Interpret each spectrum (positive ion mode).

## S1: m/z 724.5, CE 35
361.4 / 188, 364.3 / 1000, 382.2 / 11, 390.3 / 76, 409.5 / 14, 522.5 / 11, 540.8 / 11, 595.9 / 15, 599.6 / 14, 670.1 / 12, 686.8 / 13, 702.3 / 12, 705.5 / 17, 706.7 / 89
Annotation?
Tentative composition C41H75NO7P+. Likely class: Glycerophospholipids. This scan alone may not settle the call. Estimated probability 0.79. Elutes at 84.9 min.

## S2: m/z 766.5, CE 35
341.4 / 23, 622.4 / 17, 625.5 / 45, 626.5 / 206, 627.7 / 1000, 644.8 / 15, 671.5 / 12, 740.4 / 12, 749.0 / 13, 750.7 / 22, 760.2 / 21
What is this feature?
Tentative composition C43H77NO8P+. This scan alone may not settle the call. Elutes at 84.9 min.

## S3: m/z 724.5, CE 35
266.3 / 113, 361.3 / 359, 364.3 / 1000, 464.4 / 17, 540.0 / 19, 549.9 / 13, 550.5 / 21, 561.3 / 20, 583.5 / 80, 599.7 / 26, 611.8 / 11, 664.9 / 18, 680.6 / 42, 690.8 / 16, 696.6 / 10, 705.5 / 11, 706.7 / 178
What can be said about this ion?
Tentative composition C41H75NO7P+. Likely class: Glycerophospholipids. Estimated probability 0.81. Elutes at 85.0 min.

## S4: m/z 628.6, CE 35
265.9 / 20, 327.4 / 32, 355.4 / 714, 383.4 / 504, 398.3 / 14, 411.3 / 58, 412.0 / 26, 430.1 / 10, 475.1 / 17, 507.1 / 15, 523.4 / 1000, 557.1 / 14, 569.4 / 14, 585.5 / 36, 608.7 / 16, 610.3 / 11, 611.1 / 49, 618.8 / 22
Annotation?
Tentative composition C37H74NO6+. This scan alone may not settle the call. Elutes at 85.0 min.

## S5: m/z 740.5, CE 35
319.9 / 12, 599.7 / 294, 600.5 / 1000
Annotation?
Tentative composition C41H75NO8P+. Estimated probability 0.65. Elutes at 85.0 min.

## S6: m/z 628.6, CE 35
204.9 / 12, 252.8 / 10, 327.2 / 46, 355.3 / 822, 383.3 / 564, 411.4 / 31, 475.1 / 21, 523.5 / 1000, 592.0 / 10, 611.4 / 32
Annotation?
Tentative composition C37H74NO6+. Estimated probability 0.75. Elutes at 85.0 min.

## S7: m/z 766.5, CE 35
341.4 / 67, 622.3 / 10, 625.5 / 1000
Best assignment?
Tentative composition C43H77NO8P+. This scan alone may not settle the call. Estimated probability 0.71. Elutes at 85.1 min.

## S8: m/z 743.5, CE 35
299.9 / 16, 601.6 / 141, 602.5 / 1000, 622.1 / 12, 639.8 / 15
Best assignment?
Tentative composition C41H77NO8P+. The selected precursor is its M+1 isotope peak. Elutes at 85.1 min.

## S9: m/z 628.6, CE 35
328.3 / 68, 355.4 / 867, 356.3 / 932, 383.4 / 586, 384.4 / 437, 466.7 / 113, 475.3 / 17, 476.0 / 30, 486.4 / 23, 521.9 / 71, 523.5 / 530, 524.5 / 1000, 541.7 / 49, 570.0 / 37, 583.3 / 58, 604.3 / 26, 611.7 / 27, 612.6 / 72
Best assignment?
Tentative composition C37H74NO6+. This scan alone may not settle the call. Estimated probability 0.73. Elutes at 85.1 min.

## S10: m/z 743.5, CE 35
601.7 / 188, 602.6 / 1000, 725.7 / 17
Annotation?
Tentative composition C41H77NO8P+. The selected precursor is its M+1 isotope peak. Elutes at 85.2 min.

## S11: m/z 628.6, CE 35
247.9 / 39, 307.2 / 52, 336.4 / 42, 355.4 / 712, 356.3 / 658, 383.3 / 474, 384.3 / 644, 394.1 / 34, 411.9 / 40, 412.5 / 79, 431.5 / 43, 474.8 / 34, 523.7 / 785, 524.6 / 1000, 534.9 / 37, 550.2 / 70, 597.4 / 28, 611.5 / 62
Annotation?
Tentative composition C37H74NO6+. This scan alone may not settle the call. Elutes at 85.2 min.

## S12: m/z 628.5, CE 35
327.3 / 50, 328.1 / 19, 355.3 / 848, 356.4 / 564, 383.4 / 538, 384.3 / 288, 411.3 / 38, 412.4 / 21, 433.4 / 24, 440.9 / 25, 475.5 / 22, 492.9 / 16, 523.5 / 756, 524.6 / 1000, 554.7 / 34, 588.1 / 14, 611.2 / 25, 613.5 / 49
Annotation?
Tentative composition C37H74NO6+. This scan alone may not settle the call. Elutes at 85.2 min.

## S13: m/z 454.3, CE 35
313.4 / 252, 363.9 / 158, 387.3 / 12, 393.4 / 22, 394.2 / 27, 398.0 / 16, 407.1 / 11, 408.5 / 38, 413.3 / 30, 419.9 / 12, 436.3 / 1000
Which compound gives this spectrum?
Tentative composition C21H45NO7P+. Elutes at 85.2 min.

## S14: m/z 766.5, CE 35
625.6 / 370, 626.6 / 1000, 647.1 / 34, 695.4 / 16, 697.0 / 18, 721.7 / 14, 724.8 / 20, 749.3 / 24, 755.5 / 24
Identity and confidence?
Tentative composition C43H77NO8P+. This scan alone may not settle the call. Elutes at 85.3 min.

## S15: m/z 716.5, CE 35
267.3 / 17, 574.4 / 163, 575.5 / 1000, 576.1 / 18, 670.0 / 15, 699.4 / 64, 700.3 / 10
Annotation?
Tentative composition C39H75NO8P+. This scan alone may not settle the call. Estimated probability 0.74. Elutes at 85.3 min.

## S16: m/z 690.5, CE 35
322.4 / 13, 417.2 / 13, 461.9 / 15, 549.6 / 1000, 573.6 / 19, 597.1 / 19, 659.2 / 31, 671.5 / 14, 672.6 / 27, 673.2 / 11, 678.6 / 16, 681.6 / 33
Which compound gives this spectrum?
Likely inorganic or metal-containing ion. Estimated probability 0.65. Elutes at 85.3 min.

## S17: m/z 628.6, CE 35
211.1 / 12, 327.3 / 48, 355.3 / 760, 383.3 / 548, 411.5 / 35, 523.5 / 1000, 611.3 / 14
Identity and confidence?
Tentative composition C37H74NO6+. This scan alone may not settle the call. Estimated probability 0.73. Elutes at 85.4 min.

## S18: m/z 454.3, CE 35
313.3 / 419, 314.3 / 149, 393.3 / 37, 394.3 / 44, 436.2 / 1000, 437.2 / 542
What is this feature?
Tentative composition C21H45NO7P+. Elutes at 85.4 min.

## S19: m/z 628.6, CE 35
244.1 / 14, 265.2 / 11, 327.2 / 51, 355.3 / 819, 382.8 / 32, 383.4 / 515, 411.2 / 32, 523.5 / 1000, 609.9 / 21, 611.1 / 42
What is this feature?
Tentative composition C37H74NO6+. Elutes at 85.4 min.

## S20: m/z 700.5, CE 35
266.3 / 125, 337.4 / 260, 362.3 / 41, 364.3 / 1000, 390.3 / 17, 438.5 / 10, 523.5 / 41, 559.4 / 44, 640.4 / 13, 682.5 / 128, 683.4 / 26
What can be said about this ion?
A weak lead: PE 34:1, C39H76NO8P, [M+H-H2O]+. Estimated probability 0.55. Elutes at 85.4 min.

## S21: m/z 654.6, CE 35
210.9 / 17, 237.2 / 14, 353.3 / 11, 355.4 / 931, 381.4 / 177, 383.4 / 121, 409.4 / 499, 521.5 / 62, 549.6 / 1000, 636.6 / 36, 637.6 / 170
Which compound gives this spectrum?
Tentative composition C39H76NO6+. This scan alone may not settle the call. Estimated probability 0.73. Elutes at 85.5 min.

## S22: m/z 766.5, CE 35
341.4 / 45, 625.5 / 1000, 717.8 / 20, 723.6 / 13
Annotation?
Tentative composition C43H77NO8P+. Likely class: Glycerophospholipids. Estimated probability 0.72. Elutes at 85.5 min.

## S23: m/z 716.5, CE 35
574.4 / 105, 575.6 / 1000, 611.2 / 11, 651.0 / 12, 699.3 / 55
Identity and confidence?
Tentative composition C39H75NO8P+. This scan alone may not settle the call. Elutes at 85.5 min.

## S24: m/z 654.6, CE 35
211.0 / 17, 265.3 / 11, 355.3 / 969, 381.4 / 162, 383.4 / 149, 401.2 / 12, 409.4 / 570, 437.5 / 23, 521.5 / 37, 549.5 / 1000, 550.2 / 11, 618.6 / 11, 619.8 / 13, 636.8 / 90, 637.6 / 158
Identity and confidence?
Tentative composition C39H76NO6+. Estimated probability 0.74. Elutes at 85.5 min.

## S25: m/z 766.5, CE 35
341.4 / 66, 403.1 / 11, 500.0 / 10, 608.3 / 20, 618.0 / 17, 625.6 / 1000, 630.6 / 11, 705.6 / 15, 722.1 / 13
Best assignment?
Tentative composition C43H77NO8P+. This scan alone may not settle the call. Estimated probability 0.70. Elutes at 85.6 min.

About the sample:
Listed for the study as a whole: food metagenome, blank sample
Mass spectrometer: LTQ-FT (Thermo Fisher Scientific)
Sample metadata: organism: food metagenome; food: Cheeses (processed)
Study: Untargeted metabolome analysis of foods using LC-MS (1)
